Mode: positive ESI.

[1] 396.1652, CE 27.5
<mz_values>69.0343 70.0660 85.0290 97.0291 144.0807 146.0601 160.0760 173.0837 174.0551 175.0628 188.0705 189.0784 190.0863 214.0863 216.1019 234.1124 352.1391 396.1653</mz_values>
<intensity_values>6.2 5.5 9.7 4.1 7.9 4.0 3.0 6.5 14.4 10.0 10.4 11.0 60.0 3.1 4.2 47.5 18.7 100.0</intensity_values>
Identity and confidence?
C19H26NO8+; most likely C19H25NO8 as [M+H]+. No structure assigned.
Fragment ions: 69.0343 = C4H5O+ | 70.0660 = C4H8N+ | 85.0290 = C4H5O2+ | 97.0291 = C5H5O2+ | 144.0807 = C10H10N+ | 146.0601 = C9H8NO+ | 160.0760 = C10H10NO+ | 173.0837 = C11H11NO+• | 174.0551 = C10H8NO2+ | 175.0628 = C10H9NO2+• | 188.0705 = C11H10NO2+ | 189.0784 = C11H11NO2+• | 190.0863 = C11H12NO2+ | 214.0863 = C13H12NO2+ (loss of C6H14O6) | 216.1019 = C13H14NO2+ (loss of C6H12O6) | 234.1124 = C13H16NO3+ (loss of C6H10O5) | 352.1391 = C17H22NO7+ (loss of C2H4O) | 396.1653 = C19H26NO8+ (precursor)

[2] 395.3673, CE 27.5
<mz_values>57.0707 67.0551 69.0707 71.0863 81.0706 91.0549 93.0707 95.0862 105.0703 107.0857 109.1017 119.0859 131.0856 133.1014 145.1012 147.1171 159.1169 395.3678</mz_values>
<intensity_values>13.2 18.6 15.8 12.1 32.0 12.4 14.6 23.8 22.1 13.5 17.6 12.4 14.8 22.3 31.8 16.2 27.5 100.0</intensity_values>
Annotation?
C29H47+; most likely C29H50O2 as [M+H-2H2O]+. No structure assigned.
Fragment ions: 57.0707 = C4H9+ | 67.0551 = C5H7+ | 69.0707 = C5H9+ | 71.0863 = C5H11+ | 81.0706 = C6H9+ | 91.0549 = C7H7+ | 93.0707 = C7H9+ | 95.0862 = C7H11+ | 105.0703 = C8H9+ | 107.0857 = C8H11+ | 109.1017 = C8H13+ | 119.0859 = C9H11+ | 131.0856 = C10H11+ | 133.1014 = C10H13+ | 145.1012 = C11H13+ | 147.1171 = C11H15+ | 159.1169 = C12H15+ | 395.3678 = C29H47+ (precursor)

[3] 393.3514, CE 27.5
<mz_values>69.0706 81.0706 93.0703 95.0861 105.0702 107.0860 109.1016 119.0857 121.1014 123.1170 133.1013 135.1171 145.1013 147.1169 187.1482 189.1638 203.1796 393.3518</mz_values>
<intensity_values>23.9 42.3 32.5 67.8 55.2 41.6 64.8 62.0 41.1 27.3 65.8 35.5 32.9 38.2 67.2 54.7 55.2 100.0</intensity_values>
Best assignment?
Tentative composition C29H45+.
Fragment ions: 69.0706 = C5H9+ | 81.0706 = C6H9+ | 93.0703 = C7H9+ | 95.0861 = C7H11+ | 105.0702 = C8H9+ | 107.0860 = C8H11+ | 109.1016 = C8H13+ | 119.0857 = C9H11+ | 121.1014 = C9H13+ | 123.1170 = C9H15+ | 133.1013 = C10H13+ | 135.1171 = C10H15+ | 145.1013 = C11H13+ | 147.1169 = C11H15+ | 187.1482 = C14H19+ | 189.1638 = C14H21+ | 203.1796 = C15H23+ (loss of C14H22) | 393.3518 = C29H45+ (precursor)

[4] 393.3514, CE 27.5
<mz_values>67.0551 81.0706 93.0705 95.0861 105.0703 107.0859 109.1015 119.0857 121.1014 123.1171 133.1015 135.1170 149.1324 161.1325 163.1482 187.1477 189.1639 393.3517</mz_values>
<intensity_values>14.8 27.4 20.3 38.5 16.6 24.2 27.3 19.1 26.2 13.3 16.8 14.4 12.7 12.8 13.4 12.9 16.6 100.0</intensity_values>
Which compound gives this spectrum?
Tentative composition C29H45+.
Fragment ions: 67.0551 = C5H7+ | 81.0706 = C6H9+ | 93.0705 = C7H9+ | 95.0861 = C7H11+ | 105.0703 = C8H9+ | 107.0859 = C8H11+ | 109.1015 = C8H13+ | 119.0857 = C9H11+ | 121.1014 = C9H13+ | 123.1171 = C9H15+ | 133.1015 = C10H13+ | 135.1170 = C10H15+ | 149.1324 = C11H17+ | 161.1325 = C12H17+ | 163.1482 = C12H19+ | 187.1477 = C14H19+ | 189.1639 = C14H21+ | 393.3517 = C29H45+ (precursor)

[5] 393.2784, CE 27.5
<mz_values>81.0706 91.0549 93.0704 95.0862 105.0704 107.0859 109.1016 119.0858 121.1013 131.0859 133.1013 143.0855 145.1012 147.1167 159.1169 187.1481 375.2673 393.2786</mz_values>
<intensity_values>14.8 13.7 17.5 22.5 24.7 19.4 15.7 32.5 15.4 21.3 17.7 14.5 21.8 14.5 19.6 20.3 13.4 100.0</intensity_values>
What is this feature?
C27H37O2+; most likely C27H36O2 as [M+H]+. No structure assigned.
Structure candidates for C27H36O2 [M+H]+, most likely first: 37% 3-hydroxy-10'-apo-alpha-carotenal, CC(C=CC=O)=CC=CC=C(C)C=CC=C(C)C=CC1C(C)=CC(O)CC1(C)C | 63% other
Fragment ions: 81.0706 = C6H9+ | 91.0549 = C7H7+ | 93.0704 = C7H9+ | 95.0862 = C7H11+ | 105.0704 = C8H9+ | 107.0859 = C8H11+ | 109.1016 = C8H13+ | 119.0858 = C9H11+ | 121.1013 = C9H13+ | 131.0859 = C10H11+ | 133.1013 = C10H13+ | 143.0855 = C11H11+ | 145.1012 = C11H13+ | 147.1167 = C11H15+ | 159.1169 = C12H15+ | 187.1481 = C14H19+ | 393.2786 = C27H37O2+ (precursor)

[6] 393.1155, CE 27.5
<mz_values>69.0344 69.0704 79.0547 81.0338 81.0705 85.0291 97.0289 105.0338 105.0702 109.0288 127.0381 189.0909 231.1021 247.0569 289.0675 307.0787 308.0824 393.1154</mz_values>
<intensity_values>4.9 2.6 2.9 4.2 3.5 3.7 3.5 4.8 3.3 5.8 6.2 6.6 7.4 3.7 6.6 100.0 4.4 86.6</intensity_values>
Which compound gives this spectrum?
C17H22NaO9+; most likely C17H22O9 as [M+Na]+. No structure assigned.
Fragment ions: 69.0344 = C4H5O+ | 81.0338 = C5H5O+ | 105.0338 = C7H5O+ | 109.0288 = C6H5O2+ | 189.0909 = C12H13O2+ | 231.1021 = C14H15O3+ (loss of C3H7NaO6) | 307.0787 = C13H16NaO7+ (loss of C4H6O2) | 393.1154 = C17H22NaO9+ (precursor)

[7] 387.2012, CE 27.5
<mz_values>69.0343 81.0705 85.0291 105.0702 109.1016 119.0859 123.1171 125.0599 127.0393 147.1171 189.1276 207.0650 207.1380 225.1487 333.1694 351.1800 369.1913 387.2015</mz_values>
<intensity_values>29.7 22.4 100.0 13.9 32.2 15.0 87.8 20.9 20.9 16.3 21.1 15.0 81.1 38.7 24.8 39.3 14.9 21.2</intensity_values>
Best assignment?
Neutral losses: 2 H2O to 351.1800, 3 H2O to 333.1694, C6H10O5 to 225.1487, C6H12O6 to 207.1380. By mass alone: 147.1171 C11H15+, 127.0393 C6H7O3+, 125.0599 C7H9O2+, 123.1171 C9H15+, 119.0859 C9H11+, 109.1016 C8H13+, 105.0702 C8H9+.

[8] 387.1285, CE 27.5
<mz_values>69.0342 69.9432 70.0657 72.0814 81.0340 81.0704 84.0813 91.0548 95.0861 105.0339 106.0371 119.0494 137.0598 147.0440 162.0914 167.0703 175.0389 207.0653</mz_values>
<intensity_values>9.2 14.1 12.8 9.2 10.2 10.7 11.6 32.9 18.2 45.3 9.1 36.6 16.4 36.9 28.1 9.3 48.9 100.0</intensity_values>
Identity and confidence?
Neutral losses: C6H12O6 to 207.0653. By mass alone: 137.0598 C8H9O2+, 95.0861 C7H11+, 84.0813 C5H10N+, 81.0704 C6H9+, 81.0340 C5H5O+.

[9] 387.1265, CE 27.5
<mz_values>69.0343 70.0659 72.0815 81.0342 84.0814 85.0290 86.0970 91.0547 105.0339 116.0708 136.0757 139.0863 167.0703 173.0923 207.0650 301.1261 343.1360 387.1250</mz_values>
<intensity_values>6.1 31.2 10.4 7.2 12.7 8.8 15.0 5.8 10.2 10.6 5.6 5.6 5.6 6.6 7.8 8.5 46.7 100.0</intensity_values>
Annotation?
Neutral losses: C3H2O3 to 301.1261. By mass alone: 173.0923 C7H13N2O3+, 139.0863 C7H11N2O+, 136.0757 C8H10NO+, 116.0708 C5H10NO2+, 91.0547 C7H7+, 86.0970 C5H12N+, 85.0290 C4H5O2+. Often a marker: 86.0970 (leucine or isoleucine immonium); isomers are possible.

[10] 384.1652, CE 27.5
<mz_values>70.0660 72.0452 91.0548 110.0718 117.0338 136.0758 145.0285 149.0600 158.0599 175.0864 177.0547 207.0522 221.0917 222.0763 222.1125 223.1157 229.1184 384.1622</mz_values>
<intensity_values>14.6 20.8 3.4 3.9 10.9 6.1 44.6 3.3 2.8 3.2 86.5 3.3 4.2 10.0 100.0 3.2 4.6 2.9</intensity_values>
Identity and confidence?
C18H26NO8+; most likely C18H25NO8 as [M+H]+. No structure assigned.
Structure candidates for C18H25NO8 [M+H]+, most likely first: 16% COc1cc(C=CC(=O)N(C)C)ccc1OC1OC(CO)C(O)C(O)C1O (in silico) | 84% other
Fragment ions: 70.0660 = C4H8N+ | 72.0452 = C3H6NO+ | 117.0338 = C8H5O+ | 136.0758 = C8H10NO+ | 145.0285 = C9H5O2+ | 177.0547 = C10H9O3+ | 222.0763 = C11H12NO4+ (loss of C7H14O4) | 222.1125 = C12H16NO3+ (loss of C6H10O5) | 384.1622 = C18H26NO8+ (precursor)

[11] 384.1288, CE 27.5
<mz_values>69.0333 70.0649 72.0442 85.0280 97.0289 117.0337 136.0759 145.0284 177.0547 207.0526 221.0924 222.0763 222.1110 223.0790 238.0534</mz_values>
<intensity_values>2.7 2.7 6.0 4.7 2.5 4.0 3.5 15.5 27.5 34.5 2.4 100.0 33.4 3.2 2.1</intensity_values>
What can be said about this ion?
C17H22NO9+; most likely C17H21NO9 as [M+H]+. No structure assigned.
Fragment ions: 72.0442 = C3H6NO+ | 85.0280 = C4H5O2+ | 117.0337 = C8H5O+ | 145.0284 = C9H5O2+ | 177.0547 = C10H9O3+ | 207.0526 = C10H9NO4+• | 222.0763 = C11H12NO4+ (loss of C6H10O5)

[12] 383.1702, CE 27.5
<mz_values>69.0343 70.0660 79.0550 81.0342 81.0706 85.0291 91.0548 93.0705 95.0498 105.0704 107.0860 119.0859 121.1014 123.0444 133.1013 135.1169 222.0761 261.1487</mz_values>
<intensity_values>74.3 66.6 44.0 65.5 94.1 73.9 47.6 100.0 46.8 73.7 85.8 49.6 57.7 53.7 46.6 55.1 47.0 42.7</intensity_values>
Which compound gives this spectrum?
By mass alone: 135.1169 C10H15+, 133.1013 C10H13+, 123.0444 C7H7O2+, 121.1014 C9H13+, 119.0859 C9H11+, 107.0860 C8H11+, 105.0704 C8H9+, 91.0548 C7H7+. Often a marker: 91.0548 (benzyl or tropylium); isomers are possible.

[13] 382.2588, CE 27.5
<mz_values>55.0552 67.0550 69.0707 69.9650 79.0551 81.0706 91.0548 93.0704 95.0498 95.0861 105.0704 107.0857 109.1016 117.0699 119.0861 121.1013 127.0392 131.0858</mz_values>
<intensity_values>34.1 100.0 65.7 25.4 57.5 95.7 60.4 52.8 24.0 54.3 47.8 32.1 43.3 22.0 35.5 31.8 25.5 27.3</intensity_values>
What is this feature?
C21H36NO5+; most likely C21H32O5 as [M+NH4]+. No structure assigned.
Fragment ions: 55.0552 = C4H7+ | 67.0550 = C5H7+ | 69.0707 = C5H9+ | 79.0551 = C6H7+ | 81.0706 = C6H9+ | 91.0548 = C7H7+ | 93.0704 = C7H9+ | 95.0498 = C6H7O+ | 95.0861 = C7H11+ | 105.0704 = C8H9+ | 107.0857 = C8H11+ | 109.1016 = C8H13+ | 117.0699 = C9H9+ | 119.0861 = C9H11+ | 121.1013 = C9H13+ | 127.0392 = C6H7O3+ | 131.0858 = C10H11+

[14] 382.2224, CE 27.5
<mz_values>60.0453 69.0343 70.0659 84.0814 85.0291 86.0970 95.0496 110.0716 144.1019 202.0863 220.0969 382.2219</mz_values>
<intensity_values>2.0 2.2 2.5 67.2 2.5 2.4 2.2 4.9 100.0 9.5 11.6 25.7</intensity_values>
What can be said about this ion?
Tentative composition C20H32NO6+.
Fragment ions: 84.0814 = C5H10N+ | 144.1019 = C7H14NO2+ | 202.0863 = C12H12NO2+ (loss of C8H20O4) | 220.0969 = C12H14NO3+ (loss of C8H18O3) | 382.2219 = C20H32NO6+ (precursor)

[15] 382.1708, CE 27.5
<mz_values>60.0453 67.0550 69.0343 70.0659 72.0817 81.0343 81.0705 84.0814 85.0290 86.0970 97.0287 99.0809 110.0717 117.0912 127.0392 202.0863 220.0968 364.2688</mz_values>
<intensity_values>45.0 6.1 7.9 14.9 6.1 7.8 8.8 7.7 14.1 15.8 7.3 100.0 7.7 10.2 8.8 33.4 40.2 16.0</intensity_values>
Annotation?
Tentative composition C15H28NO10+.
Fragment ions: 67.0550 = C5H7+ | 69.0343 = C4H5O+ | 81.0343 = C5H5O+ | 81.0705 = C6H9+ | 85.0290 = C4H5O2+ | 97.0287 = C5H5O2+ | 99.0809 = C6H11O+ | 117.0912 = C6H13O2+ | 127.0392 = C6H7O3+ | 202.0863 = C12H12NO2+ (loss of C3H16O8) | 220.0968 = C12H14NO3+ (loss of C3H14O7)

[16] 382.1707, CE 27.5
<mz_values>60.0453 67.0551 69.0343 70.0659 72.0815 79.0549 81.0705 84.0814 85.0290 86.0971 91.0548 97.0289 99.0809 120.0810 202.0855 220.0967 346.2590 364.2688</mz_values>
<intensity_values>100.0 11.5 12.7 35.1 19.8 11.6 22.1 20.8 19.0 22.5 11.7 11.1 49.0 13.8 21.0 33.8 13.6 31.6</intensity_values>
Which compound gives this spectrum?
Tentative composition C15H28NO10+.
Fragment ions: 67.0551 = C5H7+ | 69.0343 = C4H5O+ | 79.0549 = C6H7+ | 81.0705 = C6H9+ | 85.0290 = C4H5O2+ | 91.0548 = C7H7+ | 97.0289 = C5H5O2+ | 99.0809 = C6H11O+ | 220.0967 = C12H14NO3+ (loss of C3H14O7)

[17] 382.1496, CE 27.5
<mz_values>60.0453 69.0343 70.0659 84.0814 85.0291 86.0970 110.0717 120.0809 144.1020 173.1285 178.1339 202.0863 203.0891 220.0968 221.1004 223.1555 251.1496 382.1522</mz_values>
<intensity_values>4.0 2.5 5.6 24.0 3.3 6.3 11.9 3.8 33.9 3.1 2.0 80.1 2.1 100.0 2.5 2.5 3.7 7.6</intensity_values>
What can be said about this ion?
Tentative composition C18H24NO8+. The call may need more than this one scan.
Fragment ions: 60.0453 = C2H6NO+ | 70.0659 = C4H8N+ | 84.0814 = C5H10N+ | 86.0970 = C5H12N+ | 144.1020 = C7H14NO2+ | 202.0863 = C12H12NO2+ (loss of C6H12O6) | 220.0968 = C12H14NO3+ (loss of C6H10O5) | 382.1522 = C18H24NO8+ (precursor)

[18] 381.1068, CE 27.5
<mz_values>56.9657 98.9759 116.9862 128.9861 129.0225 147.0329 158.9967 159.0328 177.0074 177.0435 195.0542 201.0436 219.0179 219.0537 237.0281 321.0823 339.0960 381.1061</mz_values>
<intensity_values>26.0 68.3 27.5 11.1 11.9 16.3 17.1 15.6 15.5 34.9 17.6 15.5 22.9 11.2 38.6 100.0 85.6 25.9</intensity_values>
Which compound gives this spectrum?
Reads as calcium adduct ion (CaC10H28NO9Cl+).

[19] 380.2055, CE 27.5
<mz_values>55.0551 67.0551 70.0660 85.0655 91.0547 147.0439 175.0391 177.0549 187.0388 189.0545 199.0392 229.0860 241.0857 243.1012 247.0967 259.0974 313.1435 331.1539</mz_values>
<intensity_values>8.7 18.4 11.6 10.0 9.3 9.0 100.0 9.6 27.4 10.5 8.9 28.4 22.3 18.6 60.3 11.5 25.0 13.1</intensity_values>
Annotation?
Tentatively COC(C)(C)C(O)COc1ccc2ccc(=O)oc2c1CC(=O)C(C)C (C20H26O6, [M+NH4]+). Likely class: Coumarins and derivatives.
Structure candidates for C20H26O6 [M+NH4]+, most likely first: 55% COC(C)(C)C(O)COc1ccc2ccc(=O)oc2c1CC(=O)C(C)C | 45% other
Fragment ions: 55.0551 = C4H7+ | 67.0551 = C5H7+ | 85.0655 = C5H9O+ | 91.0547 = C7H7+ | 147.0439 = C9H7O2+ | 175.0391 = C10H7O3+ | 177.0549 = C10H9O3+ | 187.0388 = C11H7O3+ (loss of C9H23NO3) | 189.0545 = C11H9O3+ (loss of C9H21NO3) | 199.0392 = C12H7O3+ (loss of C8H23NO3) | 247.0967 = C14H15O4+ (loss of C6H15NO2) | 313.1435 = C19H21O4+ (loss of CH9NO2) | 331.1539 = C19H23O5+ (loss of CH7NO)

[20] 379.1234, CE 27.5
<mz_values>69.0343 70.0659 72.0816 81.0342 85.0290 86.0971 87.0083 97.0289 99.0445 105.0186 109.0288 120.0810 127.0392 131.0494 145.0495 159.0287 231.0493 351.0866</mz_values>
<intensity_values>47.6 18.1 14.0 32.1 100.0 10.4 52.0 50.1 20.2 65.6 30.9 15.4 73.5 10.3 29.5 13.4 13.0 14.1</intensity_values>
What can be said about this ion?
By mass alone: 159.0287 C6H7O5+, 145.0495 C6H9O4+, 127.0392 C6H7O3+, 120.0810 C8H10N+, 109.0288 C6H5O2+, 105.0186 C3H5O4+, 99.0445 C5H7O2+, 97.0289 C5H5O2+, 87.0083 C3H3O3+. Often a marker: 120.0810 (phenylalanine immonium); isomers are possible.

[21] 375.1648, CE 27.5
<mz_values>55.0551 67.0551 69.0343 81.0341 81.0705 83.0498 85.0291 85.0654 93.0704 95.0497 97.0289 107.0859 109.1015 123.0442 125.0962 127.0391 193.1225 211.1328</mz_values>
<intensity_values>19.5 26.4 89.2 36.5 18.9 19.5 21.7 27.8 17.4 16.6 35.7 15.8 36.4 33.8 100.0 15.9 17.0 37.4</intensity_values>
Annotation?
C17H27O9+; most likely C17H26O9 as [M+H]+. No structure assigned.
Fragment ions: 55.0551 = C4H7+ | 67.0551 = C5H7+ | 69.0343 = C4H5O+ | 81.0341 = C5H5O+ | 81.0705 = C6H9+ | 83.0498 = C5H7O+ | 85.0291 = C4H5O2+ | 85.0654 = C5H9O+ | 93.0704 = C7H9+ | 95.0497 = C6H7O+ | 97.0289 = C5H5O2+ | 107.0859 = C8H11+ | 109.1015 = C8H13+ | 123.0442 = C7H7O2+ | 125.0962 = C8H13O+ | 127.0391 = C6H7O3+ | 193.1225 = C12H17O2+ (loss of C5H10O7) | 211.1328 = C12H19O3+ (loss of C5H8O6)

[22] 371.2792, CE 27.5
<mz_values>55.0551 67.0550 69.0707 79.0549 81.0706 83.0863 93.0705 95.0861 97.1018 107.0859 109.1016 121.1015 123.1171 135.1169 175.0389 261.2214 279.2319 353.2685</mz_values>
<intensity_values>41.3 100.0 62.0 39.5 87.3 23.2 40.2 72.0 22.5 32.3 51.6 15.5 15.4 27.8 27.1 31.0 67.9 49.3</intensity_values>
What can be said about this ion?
Composition C21H39O5+; not identified further.
Fragment ions: 55.0551 = C4H7+ | 67.0550 = C5H7+ | 69.0707 = C5H9+ | 79.0549 = C6H7+ | 81.0706 = C6H9+ | 83.0863 = C6H11+ | 93.0705 = C7H9+ | 95.0861 = C7H11+ | 97.1018 = C7H13+ | 107.0859 = C8H11+ | 109.1016 = C8H13+ | 121.1015 = C9H13+ | 123.1171 = C9H15+ | 135.1169 = C10H15+ | 261.2214 = C18H29O+ (loss of C3H10O4) | 279.2319 = C18H31O2+ (loss of C3H8O3) | 353.2685 = C21H37O4+ (loss of H2O)

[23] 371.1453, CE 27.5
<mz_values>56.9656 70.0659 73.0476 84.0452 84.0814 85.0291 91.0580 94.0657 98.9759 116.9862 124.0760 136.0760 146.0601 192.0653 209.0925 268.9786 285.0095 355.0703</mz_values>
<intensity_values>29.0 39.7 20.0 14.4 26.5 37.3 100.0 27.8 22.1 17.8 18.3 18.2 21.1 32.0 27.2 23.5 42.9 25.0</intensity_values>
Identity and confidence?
Neutral losses: C6H10O5 to 209.0925. By mass alone: 136.0760 C8H10NO+, 124.0760 C7H10NO+, 94.0657 C6H8N+. Often a marker: 136.0760 (tyrosine immonium); isomers are possible.

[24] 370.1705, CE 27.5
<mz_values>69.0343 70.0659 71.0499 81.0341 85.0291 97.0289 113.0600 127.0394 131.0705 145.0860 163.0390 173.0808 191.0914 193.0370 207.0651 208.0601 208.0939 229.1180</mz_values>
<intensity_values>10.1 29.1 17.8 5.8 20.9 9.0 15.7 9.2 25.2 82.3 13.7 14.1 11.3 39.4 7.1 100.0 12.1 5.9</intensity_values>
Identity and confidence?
Composition C14H28NO10+; not identified further.
Fragment ions: 69.0343 = C4H5O+ | 71.0499 = C4H7O+ | 81.0341 = C5H5O+ | 85.0291 = C4H5O2+ | 97.0289 = C5H5O2+ | 113.0600 = C6H9O2+ | 127.0394 = C6H7O3+ | 131.0705 = C6H11O3+ | 145.0860 = C7H13O3+ | 163.0390 = C9H7O3+ | 173.0808 = C8H13O4+ (loss of C6H15NO6) | 191.0914 = C8H15O5+ (loss of C6H13NO5) | 193.0370 = C9H7NO4+• | 207.0651 = C11H11O4+ (loss of C3H17NO6)

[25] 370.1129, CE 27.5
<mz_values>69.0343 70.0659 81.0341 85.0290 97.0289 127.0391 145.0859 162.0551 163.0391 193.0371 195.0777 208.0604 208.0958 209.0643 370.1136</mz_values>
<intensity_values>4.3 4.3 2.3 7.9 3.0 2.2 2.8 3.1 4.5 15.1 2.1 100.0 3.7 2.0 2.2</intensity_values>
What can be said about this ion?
Tentative composition C16H20NO9+. The call may need more than this one scan.
Fragment ions: 69.0343 = C4H5O+ | 70.0659 = C4H8N+ | 85.0290 = C4H5O2+ | 163.0391 = C9H7O3+ | 193.0371 = C9H7NO4+• | 208.0604 = C10H10NO4+ (loss of C6H10O5) | 370.1136 = C16H20NO9+ (precursor)

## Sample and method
Organism listed for the study: Citrus trifoliata
MS platform: Q Exactive
Project: Reference metabolome of Citrus trifoliata, several tissues, redundant spectra removed
